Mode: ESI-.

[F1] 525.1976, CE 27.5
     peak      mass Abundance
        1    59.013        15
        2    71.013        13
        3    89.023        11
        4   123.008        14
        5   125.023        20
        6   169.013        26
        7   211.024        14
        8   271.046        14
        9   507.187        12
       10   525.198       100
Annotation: Neutral losses: H2O to 507.187.

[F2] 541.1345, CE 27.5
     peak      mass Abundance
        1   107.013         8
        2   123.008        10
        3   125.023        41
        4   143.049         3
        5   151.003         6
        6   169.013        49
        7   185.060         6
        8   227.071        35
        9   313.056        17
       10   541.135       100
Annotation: Tentative composition C27H25O12-. This spectrum alone may not be enough to confirm it.

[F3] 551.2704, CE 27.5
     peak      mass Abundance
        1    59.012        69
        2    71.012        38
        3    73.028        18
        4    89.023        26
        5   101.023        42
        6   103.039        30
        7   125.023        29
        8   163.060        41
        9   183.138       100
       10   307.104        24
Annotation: Composition C25H43O13-; not identified further.

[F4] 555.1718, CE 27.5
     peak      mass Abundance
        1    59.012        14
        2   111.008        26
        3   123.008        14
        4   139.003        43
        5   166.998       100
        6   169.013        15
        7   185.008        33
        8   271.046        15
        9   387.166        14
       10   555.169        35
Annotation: Ion C25H31O14-, likely [M-H]- of C25H32O14; structure open.
Peaks: 169.013 C7H5O5- | 185.008 C7H5O6- | 271.046 C11H11O8- | 387.166 C18H27O9- | 555.169 precursor

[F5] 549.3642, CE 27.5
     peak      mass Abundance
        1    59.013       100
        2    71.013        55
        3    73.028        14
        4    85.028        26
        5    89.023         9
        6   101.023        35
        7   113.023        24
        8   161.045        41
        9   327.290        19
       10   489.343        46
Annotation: Tentative composition C28H53O10-. This spectrum alone may not be enough to confirm it.

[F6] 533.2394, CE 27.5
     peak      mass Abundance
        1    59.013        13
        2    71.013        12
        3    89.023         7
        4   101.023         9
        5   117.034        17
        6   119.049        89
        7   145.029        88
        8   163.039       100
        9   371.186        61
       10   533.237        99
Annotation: Tentative composition C28H37O10-. This spectrum alone may not be enough to confirm it.
Peaks: 145.029 C9H5O2- | 163.039 C9H7O3- | 371.186 C22H27O5- | 533.237 precursor

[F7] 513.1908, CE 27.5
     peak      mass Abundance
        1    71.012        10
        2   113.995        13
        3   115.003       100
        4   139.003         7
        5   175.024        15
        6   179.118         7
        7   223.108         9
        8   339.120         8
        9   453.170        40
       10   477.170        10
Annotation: Neutral losses: 2 H2O to 477.170, C2H4O2 to 453.170.

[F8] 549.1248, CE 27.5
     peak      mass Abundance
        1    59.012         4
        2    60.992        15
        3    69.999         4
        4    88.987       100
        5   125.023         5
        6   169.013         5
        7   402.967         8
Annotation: Composition C25H25O14-; not identified further.

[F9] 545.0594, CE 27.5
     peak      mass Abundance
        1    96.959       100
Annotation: Reads as inorganic or metal-containing ion.

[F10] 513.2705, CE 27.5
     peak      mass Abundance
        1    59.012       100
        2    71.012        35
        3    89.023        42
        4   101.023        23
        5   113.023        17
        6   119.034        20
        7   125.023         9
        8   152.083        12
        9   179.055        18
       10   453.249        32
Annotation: Neutral losses: C2H4O2 to 453.249. Fragments with one fitting formula: 152.083 C7H10N3O-.

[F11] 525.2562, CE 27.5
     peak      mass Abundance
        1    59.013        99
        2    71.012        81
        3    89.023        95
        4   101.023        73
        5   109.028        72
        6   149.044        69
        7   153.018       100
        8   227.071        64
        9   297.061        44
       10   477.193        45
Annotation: Formula candidates: C24H37N4O9- (92% of fragment height).

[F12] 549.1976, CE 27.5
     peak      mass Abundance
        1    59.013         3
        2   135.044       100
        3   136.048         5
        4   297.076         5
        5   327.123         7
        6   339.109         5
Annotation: Tentative composition C27H33O12-.

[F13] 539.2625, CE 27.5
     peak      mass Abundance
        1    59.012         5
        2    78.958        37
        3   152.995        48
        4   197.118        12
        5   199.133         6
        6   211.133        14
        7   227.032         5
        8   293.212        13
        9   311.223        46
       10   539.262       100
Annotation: Ion C24H44O11P-, likely [M-H]- of C24H45O11P; structure open. Class: Glycerophospholipids.
Peaks: 197.118 C11H17O3- | 199.133 C11H19O3- | 211.133 C12H19O3- | 227.032 C6H12O7P- | 293.212 C18H29O3- | 311.223 C18H31O4- | 539.262 precursor

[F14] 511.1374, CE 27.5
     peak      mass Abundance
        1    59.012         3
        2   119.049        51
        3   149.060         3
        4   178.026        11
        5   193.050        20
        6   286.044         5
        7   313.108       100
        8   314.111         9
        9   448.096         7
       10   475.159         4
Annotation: Ion C24H28ClO10-, likely [M+Cl]- of C24H28O10; structure open.
Peaks: 178.026 C9H6O4-• | 193.050 C10H9O4- | 313.108 C18H17O5-

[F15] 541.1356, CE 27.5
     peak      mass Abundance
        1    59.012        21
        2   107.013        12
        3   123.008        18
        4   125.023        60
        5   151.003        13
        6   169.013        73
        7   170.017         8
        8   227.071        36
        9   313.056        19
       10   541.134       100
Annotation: Tentative composition C27H25O12-. This spectrum alone may not be enough to confirm it.
Peaks: 169.013 C7H5O5- | 227.071 C14H11O3- | 313.056 C13H13O9- | 541.134 precursor

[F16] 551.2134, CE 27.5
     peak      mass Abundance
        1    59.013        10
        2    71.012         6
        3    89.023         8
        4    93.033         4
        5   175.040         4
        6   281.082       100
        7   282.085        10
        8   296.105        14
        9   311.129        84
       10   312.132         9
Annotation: Tentative composition C27H35O12-.
Peaks: 175.040 C10H7O3- | 281.082 C17H13O4- | 296.105 C18H16O4-• | 311.129 C19H19O4-

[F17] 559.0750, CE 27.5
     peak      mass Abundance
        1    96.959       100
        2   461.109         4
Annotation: Reads as inorganic or metal-containing ion.

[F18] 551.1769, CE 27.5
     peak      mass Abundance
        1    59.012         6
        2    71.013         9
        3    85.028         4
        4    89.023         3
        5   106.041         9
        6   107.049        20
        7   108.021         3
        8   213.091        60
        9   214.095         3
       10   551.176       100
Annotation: Fragments with one fitting formula: 106.041 C5H4N3-. Formula candidates: C21H28N8O8P- (100% of fragment height).

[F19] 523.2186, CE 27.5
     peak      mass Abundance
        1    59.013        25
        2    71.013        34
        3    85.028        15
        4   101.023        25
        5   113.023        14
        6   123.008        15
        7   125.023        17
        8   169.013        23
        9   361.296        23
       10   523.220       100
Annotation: Ion C26H35O11-, likely [M-H]- of C26H36O11; structure open.

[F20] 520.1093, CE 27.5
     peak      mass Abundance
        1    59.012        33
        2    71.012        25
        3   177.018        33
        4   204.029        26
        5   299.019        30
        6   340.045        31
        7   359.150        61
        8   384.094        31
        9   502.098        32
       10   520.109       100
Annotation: Ion C23H22NO13-, likely [M-H]- of C23H23NO13; structure open.
Peaks: 177.018 C9H5O4- | 204.029 C10H6NO4- | 340.045 C17H10NO7- | 384.094 C16H18NO10- | 502.098 C23H20NO12- loss of H2O | 520.109 precursor

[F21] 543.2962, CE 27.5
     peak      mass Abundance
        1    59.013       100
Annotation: Ion C31H43O8-, likely [M-H]- of C31H44O8; structure open.

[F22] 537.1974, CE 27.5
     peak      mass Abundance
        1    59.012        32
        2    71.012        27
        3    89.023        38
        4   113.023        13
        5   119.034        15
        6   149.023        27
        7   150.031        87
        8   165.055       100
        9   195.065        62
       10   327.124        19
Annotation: Fragments with one fitting formula: 150.031 C6H4N3O2-.

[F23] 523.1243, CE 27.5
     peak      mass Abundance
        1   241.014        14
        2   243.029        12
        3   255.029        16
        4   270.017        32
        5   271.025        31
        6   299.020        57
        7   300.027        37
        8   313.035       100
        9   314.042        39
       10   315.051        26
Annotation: Tentatively Palstatin, COc1cc(C2Oc3cc(-c4cc(=O)c5c(O)cc(O)cc5o4)cc(OC)c3OC2CO)cc(OC)c1O or a related isomer (C27H24O11, [M-H]-).
Chance of each structure for C27H24O11 [M-H]-: Palstatin, COc1cc(C2Oc3cc(-c4cc(=O)c5c(O)cc(O)cc5o4)cc(OC)c3OC2CO)cc(OC)c1O: 15% | other: 85%
Peaks: 243.029 C13H7O5- | 300.027 C15H8O7-• | 313.035 C16H9O7- | 314.042 C16H10O7-• | 315.051 C16H11O7-

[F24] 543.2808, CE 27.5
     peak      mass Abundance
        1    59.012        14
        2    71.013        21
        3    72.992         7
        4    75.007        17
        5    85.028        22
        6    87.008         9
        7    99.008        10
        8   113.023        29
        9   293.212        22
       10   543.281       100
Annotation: Tentative composition C27H43O11-. This spectrum alone may not be enough to confirm it.

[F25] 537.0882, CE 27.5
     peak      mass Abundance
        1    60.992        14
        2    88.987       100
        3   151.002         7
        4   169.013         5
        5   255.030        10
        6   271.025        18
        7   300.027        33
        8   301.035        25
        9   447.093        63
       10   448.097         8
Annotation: Tentative composition C23H21O15-. Class: Flavonoids.
Peaks: 169.013 C7H5O5- | 300.027 C15H8O7-• | 301.035 C15H9O7- | 447.093 C21H19O11- loss of C2H2O4

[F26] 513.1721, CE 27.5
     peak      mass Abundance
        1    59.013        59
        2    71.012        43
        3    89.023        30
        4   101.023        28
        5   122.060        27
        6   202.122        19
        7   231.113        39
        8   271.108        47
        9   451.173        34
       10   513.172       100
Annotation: Unknown.

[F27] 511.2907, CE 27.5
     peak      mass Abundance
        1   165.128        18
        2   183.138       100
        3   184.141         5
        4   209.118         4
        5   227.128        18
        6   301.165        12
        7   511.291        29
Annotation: Tentative composition C27H43O9-.
Peaks: 165.128 C11H17O- | 183.138 C11H19O2- | 209.118 C12H17O3- | 227.128 C12H19O4- | 301.165 C15H25O6- | 511.291 precursor

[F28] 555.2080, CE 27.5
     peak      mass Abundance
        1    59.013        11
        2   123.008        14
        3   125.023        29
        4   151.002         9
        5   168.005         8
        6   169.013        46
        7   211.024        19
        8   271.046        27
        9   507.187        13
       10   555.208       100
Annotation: Not annotated.

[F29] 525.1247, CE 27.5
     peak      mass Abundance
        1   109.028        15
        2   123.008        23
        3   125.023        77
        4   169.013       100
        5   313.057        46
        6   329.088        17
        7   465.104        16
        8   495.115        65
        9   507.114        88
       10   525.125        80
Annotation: Neutral losses: H2O to 507.114, CH2O to 495.115, C2H4O2 to 465.104.

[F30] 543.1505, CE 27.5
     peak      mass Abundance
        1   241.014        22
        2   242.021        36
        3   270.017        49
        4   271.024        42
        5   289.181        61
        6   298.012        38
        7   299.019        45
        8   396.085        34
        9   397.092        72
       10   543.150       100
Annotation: Ion C27H27O12-, likely [M-H]- of C27H28O12; structure open.
Peaks: 396.085 C21H16O8-• | 397.092 C21H17O8- | 543.150 precursor

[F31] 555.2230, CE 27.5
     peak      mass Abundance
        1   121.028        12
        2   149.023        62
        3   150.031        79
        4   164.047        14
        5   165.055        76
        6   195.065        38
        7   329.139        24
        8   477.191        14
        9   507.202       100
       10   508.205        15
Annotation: Fragments with one fitting formula: 150.031 C6H4N3O2-.

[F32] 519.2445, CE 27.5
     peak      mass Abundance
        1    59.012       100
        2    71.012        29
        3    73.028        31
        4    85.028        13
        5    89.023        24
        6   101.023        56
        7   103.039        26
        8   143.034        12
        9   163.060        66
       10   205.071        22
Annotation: Tentative composition C24H39O12-. This spectrum alone may not be enough to confirm it.

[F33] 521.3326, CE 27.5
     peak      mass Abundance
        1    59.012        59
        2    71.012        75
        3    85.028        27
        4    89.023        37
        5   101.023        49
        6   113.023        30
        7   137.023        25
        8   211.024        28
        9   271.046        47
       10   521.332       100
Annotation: Ion C26H49O10-, likely [M-H]- of C26H50O10; structure open.

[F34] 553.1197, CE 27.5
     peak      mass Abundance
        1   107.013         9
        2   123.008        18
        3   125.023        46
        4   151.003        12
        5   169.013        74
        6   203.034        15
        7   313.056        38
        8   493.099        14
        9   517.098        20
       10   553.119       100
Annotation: Neutral losses: 2 H2O to 517.098, C2H4O2 to 493.099.

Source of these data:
Organism listed for the study: Cheniella glauca
Instrument: Q Exactive
Study: Reference metabolome of Cheniella glauca, several tissues, redundant spectra removed
